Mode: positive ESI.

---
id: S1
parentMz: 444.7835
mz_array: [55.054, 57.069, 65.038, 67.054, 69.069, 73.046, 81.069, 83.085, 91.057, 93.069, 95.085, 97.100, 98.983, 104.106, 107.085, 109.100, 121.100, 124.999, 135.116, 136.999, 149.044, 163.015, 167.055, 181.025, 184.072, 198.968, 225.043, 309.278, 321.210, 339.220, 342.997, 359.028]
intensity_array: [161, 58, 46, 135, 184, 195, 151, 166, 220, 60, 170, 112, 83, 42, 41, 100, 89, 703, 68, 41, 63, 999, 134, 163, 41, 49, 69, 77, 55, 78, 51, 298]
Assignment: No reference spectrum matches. No formula scored well. Small ions: 135.116 C10H15+, 121.100 C9H13+, 109.100 C8H13+, 97.100 C7H13+, 95.085 C7H11+, 93.069 C7H9+, 83.085 C6H11+, 81.069 C6H9+, 69.069 C5H9+, 67.054 C5H7+, 57.069 C4H9+, 55.054 C4H7+. It comes off at 13.3 min.

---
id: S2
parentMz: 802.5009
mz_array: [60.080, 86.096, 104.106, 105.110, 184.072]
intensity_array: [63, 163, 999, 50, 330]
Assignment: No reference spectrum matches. No formula scored well. Small ions: 104.106 C5H14NO+, 86.096 C5H12N+, 60.080 C3H10N+. It comes off at 13.3 min.

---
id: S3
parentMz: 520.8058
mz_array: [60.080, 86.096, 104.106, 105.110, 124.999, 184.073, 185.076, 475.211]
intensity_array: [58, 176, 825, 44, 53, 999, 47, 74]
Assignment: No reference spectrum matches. No formula scored well. Small ions: 104.106 C5H14NO+, 86.096 C5H12N+, 60.080 C3H10N+. It comes off at 13.3 min.

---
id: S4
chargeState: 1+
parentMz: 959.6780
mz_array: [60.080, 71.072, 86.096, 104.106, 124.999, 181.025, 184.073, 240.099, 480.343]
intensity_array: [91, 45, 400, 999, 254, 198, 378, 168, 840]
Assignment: Ion formula probably C48H101N2O12P2+. Confidence 0.69. It comes off at 13.4 min.
Fragment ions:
60.080 C3H10N+
86.096 C5H12N+
104.106 C5H14NO+
124.999 C2H6O4P+
181.025 C5H10O5P+
184.073 C5H15NO4P+
240.099 C8H19NO5P+

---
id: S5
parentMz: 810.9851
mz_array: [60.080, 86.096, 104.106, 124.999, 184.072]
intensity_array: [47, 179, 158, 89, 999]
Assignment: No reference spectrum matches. No formula scored well. Small ions: 104.106 C5H14NO+, 86.096 C5H12N+. It comes off at 13.3 min.

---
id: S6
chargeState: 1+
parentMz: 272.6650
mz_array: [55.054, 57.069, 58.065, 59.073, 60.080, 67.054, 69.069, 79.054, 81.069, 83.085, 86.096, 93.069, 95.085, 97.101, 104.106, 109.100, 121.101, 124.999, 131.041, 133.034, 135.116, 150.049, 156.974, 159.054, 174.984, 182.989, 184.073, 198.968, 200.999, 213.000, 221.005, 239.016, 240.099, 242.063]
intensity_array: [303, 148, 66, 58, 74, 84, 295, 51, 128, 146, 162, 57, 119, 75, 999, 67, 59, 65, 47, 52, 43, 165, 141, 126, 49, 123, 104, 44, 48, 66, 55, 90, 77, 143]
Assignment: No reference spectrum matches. No formula scored well. Small ions: 69.069 C5H9+, 67.054 C5H7+, 60.080 C3H10N+, 58.065 C3H8N+, 57.069 C4H9+, 55.054 C4H7+. It comes off at 13.3 min.

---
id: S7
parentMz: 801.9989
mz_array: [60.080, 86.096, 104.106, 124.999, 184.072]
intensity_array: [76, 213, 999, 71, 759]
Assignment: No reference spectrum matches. No formula scored well. Small ions: 104.106 C5H14NO+, 86.096 C5H12N+, 60.080 C3H10N+. It comes off at 13.3 min.

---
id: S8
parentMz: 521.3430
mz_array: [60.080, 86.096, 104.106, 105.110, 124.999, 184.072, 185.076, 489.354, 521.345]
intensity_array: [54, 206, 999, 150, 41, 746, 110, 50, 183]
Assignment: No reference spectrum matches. No formula scored well. Small ions: 104.106 C5H14NO+, 86.096 C5H12N+, 60.080 C3H10N+. It comes off at 13.4 min.

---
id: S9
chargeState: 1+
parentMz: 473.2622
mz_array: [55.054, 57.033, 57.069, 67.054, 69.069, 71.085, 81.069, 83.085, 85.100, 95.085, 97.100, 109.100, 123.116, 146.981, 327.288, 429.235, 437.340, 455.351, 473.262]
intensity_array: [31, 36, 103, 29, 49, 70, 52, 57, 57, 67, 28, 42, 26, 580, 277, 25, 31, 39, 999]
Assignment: Ion formula probably C22H43NaO7P+. Another ion of the same compound would help confirm this. Confidence 0.77. It comes off at 13.4 min.
Fragment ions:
55.054 C4H7+
57.033 C3H5O+
57.069 C4H9+
67.054 C5H7+
69.069 C5H9+
71.085 C5H11+
81.069 C6H9+
83.085 C6H11+
85.100 C6H13+
95.085 C7H11+
97.100 C7H13+
109.100 C8H13+
123.116 C9H15+
146.981 C2H5NaO4P+
327.288 C20H39O3+ (loss of C2H4NaO4P)
473.262 C22H43NaO7P+ (precursor)

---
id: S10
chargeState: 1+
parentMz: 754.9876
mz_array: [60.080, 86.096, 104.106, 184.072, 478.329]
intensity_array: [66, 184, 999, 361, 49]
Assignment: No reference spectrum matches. No formula scored well. Small ions: 104.106 C5H14NO+, 86.096 C5H12N+, 60.080 C3H10N+. It comes off at 13.2 min.

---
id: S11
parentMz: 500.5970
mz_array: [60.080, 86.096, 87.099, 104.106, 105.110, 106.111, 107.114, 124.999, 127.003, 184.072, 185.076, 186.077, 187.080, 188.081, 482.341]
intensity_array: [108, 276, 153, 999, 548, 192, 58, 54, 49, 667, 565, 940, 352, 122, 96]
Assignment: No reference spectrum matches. No formula scored well. Small ions: 104.106 C5H14NO+, 86.096 C5H12N+, 60.080 C3H10N+. It comes off at 13.2 min.

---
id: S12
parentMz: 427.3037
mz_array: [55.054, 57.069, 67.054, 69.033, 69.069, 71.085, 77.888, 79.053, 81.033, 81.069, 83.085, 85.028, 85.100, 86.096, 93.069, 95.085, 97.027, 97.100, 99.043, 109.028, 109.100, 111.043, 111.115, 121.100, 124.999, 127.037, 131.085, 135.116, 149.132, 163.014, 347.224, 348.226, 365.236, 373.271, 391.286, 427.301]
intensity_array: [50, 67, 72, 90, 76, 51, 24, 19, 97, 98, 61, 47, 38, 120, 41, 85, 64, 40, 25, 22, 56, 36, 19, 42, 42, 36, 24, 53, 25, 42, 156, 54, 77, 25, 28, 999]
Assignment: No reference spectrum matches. No formula scored well. Neutral losses: 3 H2O to 373.271. Small ions: 149.132 C11H17+, 135.116 C10H15+, 131.085 C10H11+, 121.100 C9H13+, 111.043 C6H7O2+, 109.100 C8H13+, 109.028 C6H5O2+, 99.043 C5H7O2+, 97.100 C7H13+, 97.027 C5H5O2+, 95.085 C7H11+, 93.069 C7H9+, 86.096 C5H12N+, 85.100 C6H13+, 85.028 C4H5O2+, 83.085 C6H11+, 81.069 C6H9+, 81.033 C5H5O+, 79.053 C6H7+, 71.085 C5H11+, 69.069 C5H9+, 69.033 C4H5O+, 67.054 C5H7+, 57.069 C4H9+, 55.054 C4H7+. It comes off at 13.4 min.

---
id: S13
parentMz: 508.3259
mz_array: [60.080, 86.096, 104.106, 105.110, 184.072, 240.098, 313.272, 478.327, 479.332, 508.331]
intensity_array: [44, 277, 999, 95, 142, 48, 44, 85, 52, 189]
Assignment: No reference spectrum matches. No formula scored well. Small ions: 104.106 C5H14NO+, 86.096 C5H12N+. It comes off at 13.2 min.

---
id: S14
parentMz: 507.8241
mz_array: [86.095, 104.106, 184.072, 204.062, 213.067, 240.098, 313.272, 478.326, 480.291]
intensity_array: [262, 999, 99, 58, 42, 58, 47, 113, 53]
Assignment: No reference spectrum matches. No formula scored well. Small ions: 104.106 C5H14NO+, 86.095 C5H12N+. It comes off at 13.2 min.

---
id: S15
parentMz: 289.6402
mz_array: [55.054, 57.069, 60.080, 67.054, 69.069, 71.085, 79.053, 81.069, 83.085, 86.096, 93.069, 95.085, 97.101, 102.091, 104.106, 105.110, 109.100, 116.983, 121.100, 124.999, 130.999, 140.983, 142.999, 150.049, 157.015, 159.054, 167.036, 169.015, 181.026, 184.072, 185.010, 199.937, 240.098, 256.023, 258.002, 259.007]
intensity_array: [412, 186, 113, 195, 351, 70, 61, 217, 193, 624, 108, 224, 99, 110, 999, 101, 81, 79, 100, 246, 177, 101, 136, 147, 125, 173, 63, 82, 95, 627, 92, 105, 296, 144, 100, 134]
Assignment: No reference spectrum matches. No formula scored well. Small ions: 86.096 C5H12N+, 83.085 C6H11+, 81.069 C6H9+, 79.053 C6H7+, 71.085 C5H11+, 69.069 C5H9+, 67.054 C5H7+, 60.080 C3H10N+, 57.069 C4H9+, 55.054 C4H7+. It comes off at 13.3 min.

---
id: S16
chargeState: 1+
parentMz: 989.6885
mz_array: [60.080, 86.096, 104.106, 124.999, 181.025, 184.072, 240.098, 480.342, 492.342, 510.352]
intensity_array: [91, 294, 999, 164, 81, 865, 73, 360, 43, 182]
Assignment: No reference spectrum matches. No formula scored well. Small ions: 104.106 C5H14NO+, 86.096 C5H12N+, 60.080 C3H10N+. It comes off at 13.4 min.

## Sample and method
Organism: Homo sapiens
Instrument: Orbitrap Fusion Lumos
Material: plasma (NIST SRM 1950)
Method: C18 HSS T3, positive mode
Extract: cold ethanol protein precipitation
Data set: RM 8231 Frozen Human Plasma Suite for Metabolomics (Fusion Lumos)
